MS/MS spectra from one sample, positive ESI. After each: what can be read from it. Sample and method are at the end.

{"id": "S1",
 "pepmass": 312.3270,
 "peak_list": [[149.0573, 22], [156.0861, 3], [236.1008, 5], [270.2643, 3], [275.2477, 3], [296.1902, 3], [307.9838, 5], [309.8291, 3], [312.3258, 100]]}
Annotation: Ion formula probably C20H42NO+. This scan alone may not settle the call. Eluted at 8.2 min.

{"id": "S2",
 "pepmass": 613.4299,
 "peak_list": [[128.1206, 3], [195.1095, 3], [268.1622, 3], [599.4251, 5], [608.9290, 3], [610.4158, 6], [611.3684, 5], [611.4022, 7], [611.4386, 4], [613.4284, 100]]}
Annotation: The ion is C32H62NaO9+. This ion alone may not settle the call. Eluted at 7.6 min.

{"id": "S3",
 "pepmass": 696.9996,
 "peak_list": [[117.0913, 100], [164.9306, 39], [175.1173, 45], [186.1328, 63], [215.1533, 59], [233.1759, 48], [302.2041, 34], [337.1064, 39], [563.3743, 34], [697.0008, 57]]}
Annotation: Low-mass fragments fit 117.0913 C6H13O2+. Eluted at 8.0 min.

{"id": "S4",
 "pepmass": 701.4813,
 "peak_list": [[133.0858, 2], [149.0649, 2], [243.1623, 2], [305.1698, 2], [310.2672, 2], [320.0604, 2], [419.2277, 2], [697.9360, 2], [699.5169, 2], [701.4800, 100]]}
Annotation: Ion formula probably C36H70NaO11+. This scan alone may not settle the call. Eluted at 7.6 min.

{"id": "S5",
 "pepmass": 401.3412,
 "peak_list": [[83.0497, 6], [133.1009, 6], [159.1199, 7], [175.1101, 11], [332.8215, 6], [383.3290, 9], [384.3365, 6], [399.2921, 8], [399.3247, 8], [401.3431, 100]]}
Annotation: Losses from the precursor: H2O to 383.3290. Fragments: 133.1009 C10H13+, 83.0497 C5H7O+. Ion formula probably C27H45O2+. Eluted at 8.1 min.

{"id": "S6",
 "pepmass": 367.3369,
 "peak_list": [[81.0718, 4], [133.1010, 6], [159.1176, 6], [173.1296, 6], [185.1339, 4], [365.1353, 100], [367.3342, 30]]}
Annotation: The ion is C27H43+. This scan alone may not settle the call. Some main peaks are unassigned, so the spectrum may be mixed. Eluted at 7.8 min.

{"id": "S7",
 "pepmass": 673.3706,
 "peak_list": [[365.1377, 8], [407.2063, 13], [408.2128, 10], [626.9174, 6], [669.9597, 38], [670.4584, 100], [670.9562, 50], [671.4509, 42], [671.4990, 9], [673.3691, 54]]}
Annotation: Ion formula probably C39H54NaO8+. This ion alone may not settle the call. Some main peaks are unassigned, so the spectrum may be mixed. Eluted at 7.9 min.

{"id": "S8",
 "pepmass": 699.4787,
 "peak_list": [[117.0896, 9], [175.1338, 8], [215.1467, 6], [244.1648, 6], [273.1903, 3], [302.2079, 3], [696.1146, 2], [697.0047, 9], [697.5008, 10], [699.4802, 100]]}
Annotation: Ion formula probably C40H68NaO8+. This ion alone may not settle the call. Eluted at 8.0 min.

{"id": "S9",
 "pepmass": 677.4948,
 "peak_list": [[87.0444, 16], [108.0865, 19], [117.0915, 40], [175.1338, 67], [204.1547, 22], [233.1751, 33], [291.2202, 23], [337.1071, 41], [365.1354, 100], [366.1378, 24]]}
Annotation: Low-mass fragments fit 117.0915 C6H13O2+, 87.0444 C4H7O2+. Eluted at 8.0 min.

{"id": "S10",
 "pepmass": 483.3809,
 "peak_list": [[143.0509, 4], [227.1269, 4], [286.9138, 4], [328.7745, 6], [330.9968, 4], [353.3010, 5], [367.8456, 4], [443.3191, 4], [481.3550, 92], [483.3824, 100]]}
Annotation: The ion is C30H52NaO3+. This scan alone may not settle the call. Eluted at 7.7 min.

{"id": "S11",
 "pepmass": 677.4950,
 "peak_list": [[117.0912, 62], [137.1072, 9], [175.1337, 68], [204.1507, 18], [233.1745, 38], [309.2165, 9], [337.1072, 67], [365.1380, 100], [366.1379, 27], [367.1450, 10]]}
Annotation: Low-mass fragments fit 137.1072 C8H13N2+, 117.0912 C6H13O2+. Eluted at 8.0 min.

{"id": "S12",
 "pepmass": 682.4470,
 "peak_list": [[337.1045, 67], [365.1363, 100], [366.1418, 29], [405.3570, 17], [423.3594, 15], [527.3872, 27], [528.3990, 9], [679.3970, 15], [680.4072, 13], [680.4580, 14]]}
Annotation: Ion formula probably C44H60NO5+. This scan alone may not settle the call. Eluted at 8.1 min.

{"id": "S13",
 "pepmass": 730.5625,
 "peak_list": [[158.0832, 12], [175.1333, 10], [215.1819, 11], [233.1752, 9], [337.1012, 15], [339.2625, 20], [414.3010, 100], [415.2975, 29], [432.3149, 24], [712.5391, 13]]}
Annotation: Ion formula probably C44H76NO7+. This scan alone may not settle the call. Eluted at 8.0 min.

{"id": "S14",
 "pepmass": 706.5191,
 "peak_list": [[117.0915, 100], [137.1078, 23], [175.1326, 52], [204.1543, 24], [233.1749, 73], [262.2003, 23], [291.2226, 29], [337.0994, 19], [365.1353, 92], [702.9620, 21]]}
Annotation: Low-mass fragments fit 137.1078 C8H13N2+, 117.0915 C6H13O2+. Eluted at 8.2 min.

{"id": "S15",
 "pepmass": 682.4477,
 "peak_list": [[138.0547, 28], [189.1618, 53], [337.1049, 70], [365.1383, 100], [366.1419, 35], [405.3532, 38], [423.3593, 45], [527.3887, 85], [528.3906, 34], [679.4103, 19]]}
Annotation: Ion formula probably C44H60NO5+. This scan alone may not settle the call. Eluted at 8.1 min.

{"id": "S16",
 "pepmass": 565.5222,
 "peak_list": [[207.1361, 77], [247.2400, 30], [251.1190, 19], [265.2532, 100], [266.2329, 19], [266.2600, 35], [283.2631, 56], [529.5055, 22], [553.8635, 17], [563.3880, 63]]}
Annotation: Ion formula probably C36H69O4+. This scan alone may not settle the call. Eluted at 7.7 min.

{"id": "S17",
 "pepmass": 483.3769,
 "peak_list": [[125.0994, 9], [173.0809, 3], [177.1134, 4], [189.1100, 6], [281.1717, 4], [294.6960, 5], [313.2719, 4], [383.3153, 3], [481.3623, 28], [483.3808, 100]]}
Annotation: Low-mass fragments fit 173.0809 C8H13O4+. Eluted at 7.7 min.

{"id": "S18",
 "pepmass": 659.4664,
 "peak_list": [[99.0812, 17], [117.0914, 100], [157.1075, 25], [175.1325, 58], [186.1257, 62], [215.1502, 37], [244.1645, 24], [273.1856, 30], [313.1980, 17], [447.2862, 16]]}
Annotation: Low-mass fragments fit 117.0914 C6H13O2+. Eluted at 7.8 min.

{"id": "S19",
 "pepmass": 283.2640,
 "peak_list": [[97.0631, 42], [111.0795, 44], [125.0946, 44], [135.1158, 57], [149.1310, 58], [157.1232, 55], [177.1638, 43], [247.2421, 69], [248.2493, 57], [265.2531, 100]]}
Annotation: Losses from the precursor: H2O to 265.2531, 2 H2O to 247.2421. The ion is C18H35O2+. This scan alone may not settle the call. Eluted at 7.6 min.

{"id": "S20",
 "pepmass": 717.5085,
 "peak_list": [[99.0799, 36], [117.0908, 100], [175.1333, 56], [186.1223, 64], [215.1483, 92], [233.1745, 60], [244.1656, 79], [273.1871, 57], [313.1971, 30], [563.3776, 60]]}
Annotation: Low-mass fragments fit 117.0908 C6H13O2+. Eluted at 8.2 min.

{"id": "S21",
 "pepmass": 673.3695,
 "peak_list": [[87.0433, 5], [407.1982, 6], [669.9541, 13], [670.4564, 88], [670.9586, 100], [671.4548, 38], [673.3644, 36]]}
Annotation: Ion formula probably C39H54NaO8+. This ion alone may not settle the call. Some main peaks are unassigned, so the spectrum may be mixed. Eluted at 7.9 min.

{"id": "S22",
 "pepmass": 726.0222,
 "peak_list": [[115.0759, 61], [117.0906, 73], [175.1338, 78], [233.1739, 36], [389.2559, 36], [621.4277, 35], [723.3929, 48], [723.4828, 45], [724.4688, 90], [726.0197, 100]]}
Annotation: Low-mass fragments fit 117.0906 C6H13O2+, 115.0759 C6H11O2+. Eluted at 8.2 min.

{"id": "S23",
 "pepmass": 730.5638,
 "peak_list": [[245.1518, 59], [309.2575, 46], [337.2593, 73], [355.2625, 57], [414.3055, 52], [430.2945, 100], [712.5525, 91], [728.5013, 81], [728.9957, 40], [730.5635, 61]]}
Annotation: Losses from the precursor: H2O to 712.5525. Ion formula probably C44H76NO7+. This scan alone may not settle the call. Eluted at 8.1 min.

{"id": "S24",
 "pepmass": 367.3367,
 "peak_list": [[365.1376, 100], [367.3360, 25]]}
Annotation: The ion is C27H43+. This scan alone may not settle the call. Some main peaks are unassigned, so the spectrum may be mixed. Eluted at 7.9 min.

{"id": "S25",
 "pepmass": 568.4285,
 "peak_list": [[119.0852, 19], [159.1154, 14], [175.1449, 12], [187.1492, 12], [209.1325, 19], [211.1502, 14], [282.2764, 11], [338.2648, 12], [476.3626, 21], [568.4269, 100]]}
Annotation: Low-mass fragments fit 119.0852 C9H11+. Eluted at 8.2 min.

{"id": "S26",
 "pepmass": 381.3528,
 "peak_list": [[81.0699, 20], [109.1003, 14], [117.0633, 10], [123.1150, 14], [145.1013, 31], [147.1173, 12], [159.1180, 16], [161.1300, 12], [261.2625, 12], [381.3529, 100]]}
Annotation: Ion formula probably C28H45+. This scan alone may not settle the call. Eluted at 8.1 min.

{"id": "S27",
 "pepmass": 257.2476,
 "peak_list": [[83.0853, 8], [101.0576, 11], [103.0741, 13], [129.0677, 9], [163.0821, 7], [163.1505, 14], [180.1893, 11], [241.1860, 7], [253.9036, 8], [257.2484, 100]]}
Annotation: The ion is C16H33O2+. This scan alone may not settle the call. Eluted at 7.6 min.

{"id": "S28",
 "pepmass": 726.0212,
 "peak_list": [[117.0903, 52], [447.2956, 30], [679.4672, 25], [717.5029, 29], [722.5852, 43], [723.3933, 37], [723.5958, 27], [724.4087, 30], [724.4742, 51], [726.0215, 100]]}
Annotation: Not annotated. Eluted at 8.2 min.

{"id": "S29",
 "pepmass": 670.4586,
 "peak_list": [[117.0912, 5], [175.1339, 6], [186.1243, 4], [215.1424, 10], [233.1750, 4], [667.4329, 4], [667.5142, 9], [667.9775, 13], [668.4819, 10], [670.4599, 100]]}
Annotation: Low-mass fragments fit 117.0912 C6H13O2+. Eluted at 7.8 min.

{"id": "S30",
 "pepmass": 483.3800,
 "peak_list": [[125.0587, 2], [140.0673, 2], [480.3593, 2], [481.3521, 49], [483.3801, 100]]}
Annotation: Ion formula probably C30H52NaO3+. This scan alone may not settle the call. Eluted at 7.7 min.

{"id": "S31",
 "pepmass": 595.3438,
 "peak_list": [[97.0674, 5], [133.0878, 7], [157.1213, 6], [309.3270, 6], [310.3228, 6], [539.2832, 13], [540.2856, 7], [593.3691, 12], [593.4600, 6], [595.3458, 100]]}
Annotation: Ion formula probably C30H52NaO10+. This ion alone may not settle the call. Eluted at 7.8 min.

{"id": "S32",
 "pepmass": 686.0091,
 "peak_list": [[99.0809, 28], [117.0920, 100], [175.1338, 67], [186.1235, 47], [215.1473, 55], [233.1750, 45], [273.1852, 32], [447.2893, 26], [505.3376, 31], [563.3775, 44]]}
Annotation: Low-mass fragments fit 99.0809 C6H11O+. Eluted at 8.0 min.

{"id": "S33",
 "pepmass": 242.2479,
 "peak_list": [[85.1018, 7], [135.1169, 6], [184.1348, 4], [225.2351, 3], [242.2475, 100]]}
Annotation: Ion formula probably C15H32NO+. Eluted at 7.6 min.

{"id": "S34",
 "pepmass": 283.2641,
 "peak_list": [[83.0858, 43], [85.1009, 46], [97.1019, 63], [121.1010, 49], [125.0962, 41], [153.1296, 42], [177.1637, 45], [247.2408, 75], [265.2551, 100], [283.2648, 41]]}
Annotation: Fragments: 121.1010 C9H13+, 97.1019 C7H13+, 85.1009 C6H13+, 83.0858 C6H11+. The ion is C18H35O2+. Eluted at 7.7 min.

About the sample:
Sample origin: Homo sapiens
Acquired on: maXis
Sample metadata: material: feces
Title: Danone fermentation study
Tags: fecal, fermentation, fermented foods
